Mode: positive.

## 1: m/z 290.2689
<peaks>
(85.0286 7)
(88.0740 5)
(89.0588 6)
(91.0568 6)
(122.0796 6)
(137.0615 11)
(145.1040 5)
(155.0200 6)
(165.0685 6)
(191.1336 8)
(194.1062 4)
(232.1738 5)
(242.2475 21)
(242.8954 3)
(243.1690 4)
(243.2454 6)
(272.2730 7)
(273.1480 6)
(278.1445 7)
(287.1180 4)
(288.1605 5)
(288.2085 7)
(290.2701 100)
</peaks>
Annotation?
Tentative composition C16H36NO3+. Eluted at 294 s.

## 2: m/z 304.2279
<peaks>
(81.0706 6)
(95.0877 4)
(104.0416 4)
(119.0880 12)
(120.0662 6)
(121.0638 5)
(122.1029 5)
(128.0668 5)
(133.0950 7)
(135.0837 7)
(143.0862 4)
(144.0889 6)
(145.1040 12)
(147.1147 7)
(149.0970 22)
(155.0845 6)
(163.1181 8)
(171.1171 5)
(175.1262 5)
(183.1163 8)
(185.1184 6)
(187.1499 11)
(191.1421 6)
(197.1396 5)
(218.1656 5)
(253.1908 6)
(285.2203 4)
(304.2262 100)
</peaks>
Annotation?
Tentative composition C19H30NO2+. Eluted at 295 s.

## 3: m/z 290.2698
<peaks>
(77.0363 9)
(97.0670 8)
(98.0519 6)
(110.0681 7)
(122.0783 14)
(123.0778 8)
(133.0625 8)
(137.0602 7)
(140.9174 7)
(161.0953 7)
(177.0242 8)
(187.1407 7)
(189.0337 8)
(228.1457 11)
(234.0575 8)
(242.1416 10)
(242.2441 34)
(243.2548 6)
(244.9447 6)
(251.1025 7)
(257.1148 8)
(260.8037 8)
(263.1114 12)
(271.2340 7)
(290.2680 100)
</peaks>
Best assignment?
Tentative composition C16H36NO3+. This scan alone may not settle the call. Eluted at 292 s.

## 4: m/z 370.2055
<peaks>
(111.0810 5) C7H11O+
(116.0704 14) C5H10NO2+
(119.0869 8)
(123.0449 5) C7H7O2+
(129.0637 7)
(131.0827 5)
(132.0095 29)
(133.1007 6) C10H13+
(145.0286 13) C9H5O2+
(146.0277 5) C5H8NO2S+
(151.0739 7)
(159.0178 8)
(161.0508 5)
(177.0547 82) C10H9O3+
(178.0569 8)
(209.0505 6)
(234.1597 5)
(259.0961 5)
(264.1746 7) C19H22N+
(285.1174 7) C14H21O4S+
(307.9995 5)
(310.1329 5)
(310.1818 37)
(311.1911 18) C17H29NO2S+•
(315.2506 6)
(324.2029 24)
(347.7266 6)
(370.2051 100) C19H32NO4S+ (precursor)
</peaks>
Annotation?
Tentative composition C19H32NO4S+. This scan alone may not settle the call. Eluted at 280 s.

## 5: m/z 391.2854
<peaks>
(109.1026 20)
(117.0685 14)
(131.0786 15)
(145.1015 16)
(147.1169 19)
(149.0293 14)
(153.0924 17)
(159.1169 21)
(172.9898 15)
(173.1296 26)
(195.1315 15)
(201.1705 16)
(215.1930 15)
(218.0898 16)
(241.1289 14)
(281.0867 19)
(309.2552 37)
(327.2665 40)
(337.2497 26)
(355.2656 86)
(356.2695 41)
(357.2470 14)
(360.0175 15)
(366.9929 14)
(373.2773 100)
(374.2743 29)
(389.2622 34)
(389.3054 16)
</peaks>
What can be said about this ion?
Mass differences fit 2 H2O to 355.2656. By mass alone: 159.1169 C12H15+, 147.1169 C11H15+, 145.1015 C11H13+. No confident formula. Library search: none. Eluted at 293 s.

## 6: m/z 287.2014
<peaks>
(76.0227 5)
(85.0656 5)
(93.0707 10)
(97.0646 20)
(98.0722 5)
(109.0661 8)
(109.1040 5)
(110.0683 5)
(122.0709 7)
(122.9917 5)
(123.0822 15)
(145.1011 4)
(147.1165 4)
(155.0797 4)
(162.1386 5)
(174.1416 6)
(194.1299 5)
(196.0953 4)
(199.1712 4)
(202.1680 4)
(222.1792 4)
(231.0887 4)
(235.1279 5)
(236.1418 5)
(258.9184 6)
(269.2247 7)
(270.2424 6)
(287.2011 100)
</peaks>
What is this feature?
Tentative composition C19H27O2+. Eluted at 285 s.

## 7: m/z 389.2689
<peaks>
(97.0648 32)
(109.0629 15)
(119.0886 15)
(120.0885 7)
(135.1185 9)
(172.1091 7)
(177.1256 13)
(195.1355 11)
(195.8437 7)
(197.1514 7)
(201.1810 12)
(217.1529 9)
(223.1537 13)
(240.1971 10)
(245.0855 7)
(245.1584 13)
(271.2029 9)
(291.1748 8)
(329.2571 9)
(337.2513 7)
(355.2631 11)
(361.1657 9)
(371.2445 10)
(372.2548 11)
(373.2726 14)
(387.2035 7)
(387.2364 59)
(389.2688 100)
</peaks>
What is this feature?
Tentative composition C24H37O4+. Eluted at 296 s.

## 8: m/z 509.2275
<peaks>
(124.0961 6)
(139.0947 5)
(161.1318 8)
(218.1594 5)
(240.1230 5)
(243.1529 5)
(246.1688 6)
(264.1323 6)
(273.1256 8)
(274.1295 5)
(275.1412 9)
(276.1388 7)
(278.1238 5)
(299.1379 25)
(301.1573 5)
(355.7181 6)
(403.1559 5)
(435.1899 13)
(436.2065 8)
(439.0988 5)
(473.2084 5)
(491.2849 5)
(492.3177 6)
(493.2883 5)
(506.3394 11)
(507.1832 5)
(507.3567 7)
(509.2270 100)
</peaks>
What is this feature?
Mass differences fit 2 H2O to 473.2084. By mass alone: 161.1318 C12H17+. No confident formula. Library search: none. Eluted at 278 s.

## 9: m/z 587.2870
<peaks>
(99.9870 6)
(116.0072 6)
(124.0800 9)
(125.0950 7)
(133.0721 7)
(141.1311 7)
(151.0443 6)
(211.0677 7) C4H11N4O6+
(227.1592 7)
(240.1292 8)
(249.1700 7)
(297.1269 7) C22H17O+
(299.1380 68) C17H19N2O3+
(300.1424 24)
(311.1157 7)
(361.2700 6)
(363.1799 7)
(367.1259 7)
(369.2008 7) C18H29N2O6+
(386.7216 8)
(408.2479 7)
(417.0683 8)
(509.2939 6) C32H37N4O2+
(514.3051 7)
(533.4555 8)
(558.0240 16)
(585.2991 6)
(587.2880 100) C33H39N4O6+ (precursor)
</peaks>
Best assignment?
Tentative composition C33H39N4O6+. This scan alone may not settle the call. Eluted at 279 s.
Candidates for C33H38N4O6 [M+H]+, with the chance of each: 11% CC=C1C(=Cc2[nH]c(C=c3[nH]c(=CC4=NC(=O)C(CC)=C4C)c(C)c3CCC(=O)O)c(CCC(=O)O)c2C)N=C(O)C1C | 3% C=Cc1c(CC2=NC(=O)C(CCC(=O)O)=C2C)[nH]c(Cc2[nH]c(CC3=NC(=O)C(CCC(=O)O)=C3C)c(C)c2CC)c1C | 3% C=CC1=C(C)C(Cc2[nH]c(Cc3[nH]c(C=C4NC(=O)C(C)C4C=C)c(C)c3CCC(=O)O)c(CCC(=O)O)c2C)=NC1=O | 83% other

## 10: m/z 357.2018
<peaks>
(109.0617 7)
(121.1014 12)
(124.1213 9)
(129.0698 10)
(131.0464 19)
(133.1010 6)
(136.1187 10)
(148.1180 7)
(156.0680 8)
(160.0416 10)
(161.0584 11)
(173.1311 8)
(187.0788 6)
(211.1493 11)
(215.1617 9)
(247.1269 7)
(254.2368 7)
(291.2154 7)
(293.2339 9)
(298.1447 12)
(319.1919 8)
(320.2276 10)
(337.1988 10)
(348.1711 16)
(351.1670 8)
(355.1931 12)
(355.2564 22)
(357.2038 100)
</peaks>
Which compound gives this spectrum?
By mass alone: 133.1010 C10H13+, 129.0698 C10H9+, 121.1014 C9H13+. No confident formula. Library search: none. Eluted at 292 s.

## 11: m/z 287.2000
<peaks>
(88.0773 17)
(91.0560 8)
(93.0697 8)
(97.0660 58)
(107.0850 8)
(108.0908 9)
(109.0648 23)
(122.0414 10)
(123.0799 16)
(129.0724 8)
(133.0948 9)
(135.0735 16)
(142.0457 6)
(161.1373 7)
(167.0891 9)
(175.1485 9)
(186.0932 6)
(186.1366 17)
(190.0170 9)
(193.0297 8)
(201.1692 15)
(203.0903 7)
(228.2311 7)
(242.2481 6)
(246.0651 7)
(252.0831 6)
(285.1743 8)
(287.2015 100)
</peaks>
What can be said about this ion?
The ion is C19H27O2+. Eluted at 284 s.

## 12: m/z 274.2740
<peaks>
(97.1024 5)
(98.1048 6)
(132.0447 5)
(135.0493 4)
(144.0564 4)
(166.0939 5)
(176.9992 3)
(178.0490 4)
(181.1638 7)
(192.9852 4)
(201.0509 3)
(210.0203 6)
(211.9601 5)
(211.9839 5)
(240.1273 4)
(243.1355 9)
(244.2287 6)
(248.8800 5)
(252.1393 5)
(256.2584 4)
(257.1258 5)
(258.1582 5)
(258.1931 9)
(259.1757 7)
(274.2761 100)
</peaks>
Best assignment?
The ion is C16H36NO2+. This scan alone may not settle the call. Eluted at 288 s.

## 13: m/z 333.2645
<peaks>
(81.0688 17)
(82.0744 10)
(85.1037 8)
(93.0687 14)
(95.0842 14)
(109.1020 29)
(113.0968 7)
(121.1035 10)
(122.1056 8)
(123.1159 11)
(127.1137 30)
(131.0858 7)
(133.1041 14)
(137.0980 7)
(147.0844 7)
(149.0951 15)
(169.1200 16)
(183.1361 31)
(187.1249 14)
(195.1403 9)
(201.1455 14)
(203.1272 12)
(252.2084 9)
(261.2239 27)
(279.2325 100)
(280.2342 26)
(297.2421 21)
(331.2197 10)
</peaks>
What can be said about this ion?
The ion is C18H37O5+. This scan alone may not settle the call. Eluted at 285 s.

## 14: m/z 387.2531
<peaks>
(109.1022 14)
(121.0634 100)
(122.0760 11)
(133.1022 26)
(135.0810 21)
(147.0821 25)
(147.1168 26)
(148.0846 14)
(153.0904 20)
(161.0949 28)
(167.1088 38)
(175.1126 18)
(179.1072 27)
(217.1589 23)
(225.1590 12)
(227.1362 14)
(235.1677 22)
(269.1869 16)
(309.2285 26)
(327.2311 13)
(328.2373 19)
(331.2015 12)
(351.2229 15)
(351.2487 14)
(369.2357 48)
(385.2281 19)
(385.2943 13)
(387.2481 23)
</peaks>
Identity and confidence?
Tentative composition C24H35O4+. Eluted at 281 s.

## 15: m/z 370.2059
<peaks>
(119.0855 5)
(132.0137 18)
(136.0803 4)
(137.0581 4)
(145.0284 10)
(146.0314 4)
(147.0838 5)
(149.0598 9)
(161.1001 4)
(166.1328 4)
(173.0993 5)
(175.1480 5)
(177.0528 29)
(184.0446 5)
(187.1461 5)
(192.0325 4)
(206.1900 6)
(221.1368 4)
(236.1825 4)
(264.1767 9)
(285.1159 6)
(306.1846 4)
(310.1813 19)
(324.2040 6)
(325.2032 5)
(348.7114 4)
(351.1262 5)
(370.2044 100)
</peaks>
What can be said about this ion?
Tentative composition C19H32NO4S+. This scan alone may not settle the call. Eluted at 282 s.

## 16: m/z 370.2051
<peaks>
(81.0693 10) C6H9+
(95.0852 9) C7H11+
(116.0705 10) C5H10NO2+
(117.0374 5) C5H9OS+
(119.0883 5) C6H15S+
(123.1195 5)
(126.0360 6)
(131.0868 8)
(132.0116 19) C4H6NO2S+
(133.1008 5) C10H13+
(145.0296 8) C9H5O2+
(146.0263 9) C5H8NO2S+
(147.0831 6) C7H15OS+
(147.1150 6)
(151.0430 7) C5H11O3S+
(163.1496 5)
(175.1570 5)
(177.0544 60) C10H9O3+
(178.0562 9)
(185.1330 5) C14H17+
(264.1768 10) C16H26NS+
(285.1163 8) C14H21O4S+
(297.1765 5)
(310.1854 24) C17H28NO2S+
(311.1931 5)
(324.2034 12)
(325.2054 9) C18H31NO2S+•
(370.2052 100) C19H32NO4S+ (precursor)
</peaks>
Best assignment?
Tentative composition C19H32NO4S+. Eluted at 281 s.

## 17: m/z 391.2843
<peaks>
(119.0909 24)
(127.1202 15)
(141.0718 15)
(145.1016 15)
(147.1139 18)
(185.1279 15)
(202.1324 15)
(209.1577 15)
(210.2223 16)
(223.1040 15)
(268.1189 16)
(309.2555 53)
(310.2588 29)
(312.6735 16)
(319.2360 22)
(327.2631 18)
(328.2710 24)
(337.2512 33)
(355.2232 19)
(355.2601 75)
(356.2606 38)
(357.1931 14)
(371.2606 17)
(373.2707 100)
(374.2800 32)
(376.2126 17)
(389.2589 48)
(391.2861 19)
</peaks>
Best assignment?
The ion is C24H39O4+. Much of the strong signal is not assigned to this ion. Eluted at 294 s.

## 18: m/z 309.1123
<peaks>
(119.0507 8)
(121.0292 7) C7H5O2+
(121.0652 9) C8H9O+
(131.0506 8)
(141.0756 6)
(142.0406 5)
(147.0448 100) C9H7O2+
(170.0780 5)
(189.0568 6)
(225.0906 47) C15H13O2+
(226.0914 13)
(237.1060 7)
(239.1136 5)
(309.1123 77) C19H17O4+ (precursor)
</peaks>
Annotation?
Ion C19H17O4+, likely [M+H]+ of C19H16O4; structure open. This scan alone may not settle the call. Eluted at 293 s.
Candidates for C19H16O4 [M+H]+, with the chance of each: 12% 5-hydroxy-1,7-bis(4-hydroxyphenyl)hepta-1,4,6-trien-3-one, O=C(C=Cc1ccc(O)cc1)C=C(O)C=Cc1ccc(O)cc1 | 7% Bisdemethoxycurcumin, O=C(C=Cc1ccc(O)cc1)CC(=O)C=Cc1ccc(O)cc1 | 4% 5-hydroxy-1,7-bis(3-hydroxyphenyl)hepta-1,4,6-trien-3-one, O=C(C=Cc1cccc(O)c1)C=C(O)C=Cc1cccc(O)c1 | 77% other

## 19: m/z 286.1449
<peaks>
(115.0564 12)
(135.0454 22)
(136.0444 7)
(143.0486 10) C10H7O+
(159.0490 3)
(171.0449 4) C11H7O2+
(173.0609 3) C11H9O2+
(201.0103 3)
(201.0541 62) C12H9O3+
(202.0585 10)
(284.1579 3)
(286.1441 100) C17H20NO3+ (precursor)
</peaks>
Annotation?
The ion is C17H20NO3+. Class: Benzodioxoles. This scan alone may not settle the call. Eluted at 296 s.

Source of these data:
Sample origin: Homo sapiens
Acquired on: maXis impact HD
Preparation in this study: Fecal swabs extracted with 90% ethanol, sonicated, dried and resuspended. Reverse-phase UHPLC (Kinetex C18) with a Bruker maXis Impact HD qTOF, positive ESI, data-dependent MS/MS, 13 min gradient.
Material: stool (fecal swab)
Method: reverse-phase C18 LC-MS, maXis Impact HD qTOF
Extract: 90% ethanol-water
Title: American Gut Phase 1 - Metabolomics
